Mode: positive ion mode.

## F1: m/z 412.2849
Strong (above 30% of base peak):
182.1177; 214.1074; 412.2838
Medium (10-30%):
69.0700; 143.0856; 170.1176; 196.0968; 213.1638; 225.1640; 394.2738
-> Precursor loses H2O to 394.2738. Assigned ions: 394.2738 C26H36NO2+, 213.1638 C16H21+, 196.0968 C10H14NO3+, 182.1177 C10H16NO2+, 170.1176 C9H16NO2+, 69.0700 C5H9+. Composition C26H38NO3+; not identified further. Likely class: Prenol lipids. Estimated probability 0.99. Retention 543 s.

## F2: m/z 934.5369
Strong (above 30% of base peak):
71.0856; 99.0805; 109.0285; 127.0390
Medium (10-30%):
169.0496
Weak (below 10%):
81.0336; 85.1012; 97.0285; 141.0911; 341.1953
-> Peaks explained: 127.0390 C6H7O3+, 109.0285 C6H5O2+, 99.0805 C6H11O+. Likely formula C46H76O18 ([M+NH4]+, ion C46H80NO18+). Estimated probability 0.90. Retention 543 s.

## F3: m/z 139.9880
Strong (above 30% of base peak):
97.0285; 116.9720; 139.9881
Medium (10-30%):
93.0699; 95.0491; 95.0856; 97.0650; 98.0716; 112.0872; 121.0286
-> Likely inorganic or metal-containing ion. A better scan would help confirm this. Estimated probability 0.78. Retention 543 s.

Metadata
Species: Alternaria
Mass spectrometer: Q Exactive
Preparation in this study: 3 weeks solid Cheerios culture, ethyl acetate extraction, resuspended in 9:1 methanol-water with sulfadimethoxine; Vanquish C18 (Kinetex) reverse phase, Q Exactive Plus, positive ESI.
Time: 3 weeks
Extract: ethyl acetate
Material: fungal culture extract
Method: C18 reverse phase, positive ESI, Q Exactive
Study: Chemical and Genetic Fungal Diversity
Keywords: LCMS, ALTERNARIA
